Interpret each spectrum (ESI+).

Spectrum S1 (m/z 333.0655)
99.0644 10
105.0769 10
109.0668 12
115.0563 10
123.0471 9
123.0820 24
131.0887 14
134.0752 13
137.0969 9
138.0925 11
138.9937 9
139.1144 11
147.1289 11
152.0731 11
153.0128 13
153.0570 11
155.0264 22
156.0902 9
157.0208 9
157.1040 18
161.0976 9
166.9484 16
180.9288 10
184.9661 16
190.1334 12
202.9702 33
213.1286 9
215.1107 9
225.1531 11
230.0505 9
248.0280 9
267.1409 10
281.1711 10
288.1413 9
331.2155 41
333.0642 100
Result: Ion formula C12H14N4NaO4S+; adduct and structure open. This ion alone may not settle the call. Retention time: 148 s.

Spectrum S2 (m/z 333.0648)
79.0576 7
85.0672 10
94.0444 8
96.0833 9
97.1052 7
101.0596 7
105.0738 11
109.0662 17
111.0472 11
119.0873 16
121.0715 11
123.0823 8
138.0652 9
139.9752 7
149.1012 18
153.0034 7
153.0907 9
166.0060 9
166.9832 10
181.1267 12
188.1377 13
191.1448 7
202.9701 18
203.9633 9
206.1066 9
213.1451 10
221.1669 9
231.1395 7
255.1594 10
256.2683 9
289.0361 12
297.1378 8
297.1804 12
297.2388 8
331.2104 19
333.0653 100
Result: Ion formula C12H14N4NaO4S+; adduct and structure open. This ion alone may not settle the call. Retention time: 150 s.

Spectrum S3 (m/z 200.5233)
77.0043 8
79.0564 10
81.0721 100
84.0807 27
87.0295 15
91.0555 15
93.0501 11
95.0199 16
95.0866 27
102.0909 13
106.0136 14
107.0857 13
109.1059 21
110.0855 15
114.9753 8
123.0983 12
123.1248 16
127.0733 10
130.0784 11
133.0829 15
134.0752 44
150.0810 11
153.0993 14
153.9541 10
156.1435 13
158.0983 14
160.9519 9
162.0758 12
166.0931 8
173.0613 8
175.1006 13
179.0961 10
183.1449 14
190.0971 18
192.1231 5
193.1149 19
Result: No confident formula. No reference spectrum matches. Retention time: 152 s.

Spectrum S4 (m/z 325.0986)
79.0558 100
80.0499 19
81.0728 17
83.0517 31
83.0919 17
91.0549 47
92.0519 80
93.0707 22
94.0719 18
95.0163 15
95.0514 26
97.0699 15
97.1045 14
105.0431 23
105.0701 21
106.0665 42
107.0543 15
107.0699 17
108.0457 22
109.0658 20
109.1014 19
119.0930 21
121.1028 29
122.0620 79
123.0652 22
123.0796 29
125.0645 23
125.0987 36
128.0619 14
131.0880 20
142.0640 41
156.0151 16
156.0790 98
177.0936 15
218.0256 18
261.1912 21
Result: Likely formula C13H16N4O4S ([M+H]+, ion C13H17N4O4S+). This scan alone may not settle the call. Confidence 0.81. Retention time: 155 s.
Peak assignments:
- 142.0640 C10H8N+
- 109.1014 C8H13+
- 109.0658 C7H9O+
- 108.0457 C6H6NO+
- 106.0665 C7H8N+
- 105.0701 C8H9+
- 95.0163 C2H7O2S+
- 93.0707 C7H9+
- 92.0519 C3H10NS+
- 91.0549 C7H7+
- 80.0499 C5H6N+
Ranked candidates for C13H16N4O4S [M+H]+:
- CCOc1c(NS(=O)(=O)c2ccc(N)cc2)ncnc1OC: 0.08
- CCOc1ncnc(NS(=O)(=O)c2ccc(N)cc2)c1OC: 0.05
- none of these: 0.87

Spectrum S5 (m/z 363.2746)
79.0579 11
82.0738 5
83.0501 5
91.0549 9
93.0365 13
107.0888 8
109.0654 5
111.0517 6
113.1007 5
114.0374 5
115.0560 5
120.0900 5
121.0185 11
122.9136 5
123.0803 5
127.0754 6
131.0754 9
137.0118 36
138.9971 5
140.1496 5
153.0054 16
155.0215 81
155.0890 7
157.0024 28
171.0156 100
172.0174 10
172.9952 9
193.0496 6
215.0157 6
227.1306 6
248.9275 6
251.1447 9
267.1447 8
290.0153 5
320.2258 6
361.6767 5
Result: Fragments with one fitting formula: 91.0549 C7H7+, 83.0501 C5H7O+. No confident formula. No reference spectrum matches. Retention time: 159 s.

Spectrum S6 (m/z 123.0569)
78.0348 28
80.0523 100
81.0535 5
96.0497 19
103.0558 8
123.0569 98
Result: Mass differences fit HNCO to 80.0523, CH3NO to 78.0348. Fragments with one fitting formula: 78.0348 C5H4N+. No confident formula. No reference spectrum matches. Retention time: 163 s.

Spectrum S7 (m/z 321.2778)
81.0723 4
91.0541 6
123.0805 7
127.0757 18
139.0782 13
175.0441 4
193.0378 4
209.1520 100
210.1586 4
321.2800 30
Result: Ion formula probably C21H37O2+. This scan alone may not settle the call. Confidence 0.82. Retention time: 163 s.
Peak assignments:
- 321.2800 C21H37O2+ precursor
- 209.1520 C13H21O2+
- 127.0757 C7H11O2+
- 123.0805 C8H11O+
- 91.0541 C7H7+
Ranked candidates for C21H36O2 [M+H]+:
- pregnanediol, CC(O)C1CCC2C3CCC4CC(O)CCC4(C)C3CCC12C: 0.16
- none of these: 0.84

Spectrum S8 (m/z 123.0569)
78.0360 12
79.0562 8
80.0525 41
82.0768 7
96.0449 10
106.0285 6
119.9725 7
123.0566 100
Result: Mass differences fit HCN to 96.0449, CH3NO to 78.0360. No confident formula. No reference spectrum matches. Retention time: 164 s.

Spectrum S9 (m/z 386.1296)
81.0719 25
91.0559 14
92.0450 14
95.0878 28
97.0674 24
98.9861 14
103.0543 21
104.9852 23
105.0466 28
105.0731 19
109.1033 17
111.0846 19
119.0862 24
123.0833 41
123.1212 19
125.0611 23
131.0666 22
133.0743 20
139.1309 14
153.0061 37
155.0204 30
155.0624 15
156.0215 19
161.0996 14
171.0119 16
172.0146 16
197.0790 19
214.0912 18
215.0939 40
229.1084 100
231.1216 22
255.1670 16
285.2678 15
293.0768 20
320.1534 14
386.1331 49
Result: Ion formula probably C18H20N5O3S+. This scan alone may not settle the call. Retention time: 166 s.

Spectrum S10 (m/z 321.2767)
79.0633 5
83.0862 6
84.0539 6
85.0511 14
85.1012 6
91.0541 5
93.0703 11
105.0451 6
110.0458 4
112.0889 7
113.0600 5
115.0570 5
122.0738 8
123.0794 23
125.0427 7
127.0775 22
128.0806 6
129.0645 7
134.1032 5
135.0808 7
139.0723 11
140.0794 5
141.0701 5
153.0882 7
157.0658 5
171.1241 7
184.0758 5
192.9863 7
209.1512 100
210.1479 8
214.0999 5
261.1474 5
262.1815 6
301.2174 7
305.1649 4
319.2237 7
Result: Ion formula probably C21H37O2+. This scan alone may not settle the call. Some main peaks are unassigned, so the spectrum may be mixed. Retention time: 166 s.

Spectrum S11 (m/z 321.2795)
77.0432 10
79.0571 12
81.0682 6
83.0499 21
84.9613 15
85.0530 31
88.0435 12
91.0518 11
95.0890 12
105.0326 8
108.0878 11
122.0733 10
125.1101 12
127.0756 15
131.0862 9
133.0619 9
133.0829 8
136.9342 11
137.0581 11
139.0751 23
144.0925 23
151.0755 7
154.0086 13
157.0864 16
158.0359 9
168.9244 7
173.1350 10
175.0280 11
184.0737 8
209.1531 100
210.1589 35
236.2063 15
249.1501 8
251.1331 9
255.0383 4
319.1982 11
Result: Ion formula probably C21H37O2+. Some main peaks are unassigned, so the spectrum may be mixed. Retention time: 167 s.

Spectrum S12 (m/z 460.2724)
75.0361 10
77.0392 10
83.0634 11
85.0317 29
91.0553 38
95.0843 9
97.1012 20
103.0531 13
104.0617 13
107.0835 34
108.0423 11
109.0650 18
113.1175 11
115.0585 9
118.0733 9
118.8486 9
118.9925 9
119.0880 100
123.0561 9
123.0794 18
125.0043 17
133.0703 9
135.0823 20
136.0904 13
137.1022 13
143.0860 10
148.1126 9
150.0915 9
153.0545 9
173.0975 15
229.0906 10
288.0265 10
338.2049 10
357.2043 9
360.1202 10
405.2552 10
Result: Ion formula probably C26H38NO6+. This scan alone may not settle the call. Some main peaks are unassigned, so the spectrum may be mixed. Retention time: 169 s.

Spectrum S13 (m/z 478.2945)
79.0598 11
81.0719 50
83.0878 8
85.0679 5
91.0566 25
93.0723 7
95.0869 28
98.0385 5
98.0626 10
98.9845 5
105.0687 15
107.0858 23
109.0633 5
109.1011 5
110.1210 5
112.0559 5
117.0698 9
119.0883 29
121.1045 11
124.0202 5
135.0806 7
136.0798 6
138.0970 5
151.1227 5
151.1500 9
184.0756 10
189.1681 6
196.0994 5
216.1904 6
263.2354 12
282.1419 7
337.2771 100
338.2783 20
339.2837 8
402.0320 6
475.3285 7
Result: Ion formula probably C23H45NO7P+. Likely class: Glycerophospholipids. Confidence 0.79. Retention time: 173 s.
Peak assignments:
- 263.2354 C18H31O+
- 184.0756 C12H10NO+
- 135.0806 C9H11O+
- 117.0698 C9H9+
- 109.1011 C8H13+
- 107.0858 C8H11+
- 105.0687 C8H9+
- 98.9845 H4O4P+
- 95.0869 C7H11+

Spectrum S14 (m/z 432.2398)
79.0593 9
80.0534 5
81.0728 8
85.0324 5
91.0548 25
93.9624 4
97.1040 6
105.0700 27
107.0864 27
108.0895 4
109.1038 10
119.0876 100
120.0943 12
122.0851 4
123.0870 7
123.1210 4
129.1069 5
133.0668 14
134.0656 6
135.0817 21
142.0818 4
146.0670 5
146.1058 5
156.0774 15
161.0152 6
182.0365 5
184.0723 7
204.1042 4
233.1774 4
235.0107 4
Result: Ion formula probably C24H34NO6+. Confidence 0.61. Retention time: 173 s.
Peak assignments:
- 135.0817 C9H11O+
- 107.0864 C8H11+
- 105.0700 C8H9+
- 91.0548 C7H7+

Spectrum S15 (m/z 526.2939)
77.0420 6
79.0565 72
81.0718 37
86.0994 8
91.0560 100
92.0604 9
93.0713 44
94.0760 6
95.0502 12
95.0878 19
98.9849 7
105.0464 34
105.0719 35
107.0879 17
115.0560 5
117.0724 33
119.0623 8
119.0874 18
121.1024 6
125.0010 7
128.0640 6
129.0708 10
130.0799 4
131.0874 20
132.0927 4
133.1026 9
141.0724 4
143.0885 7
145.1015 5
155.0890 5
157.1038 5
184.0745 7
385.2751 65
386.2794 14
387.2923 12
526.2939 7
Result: Ion formula probably C27H45NO7P+. This scan alone may not settle the call. Retention time: 175 s.

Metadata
MS platform: maXis
Sample: run type: blank
Data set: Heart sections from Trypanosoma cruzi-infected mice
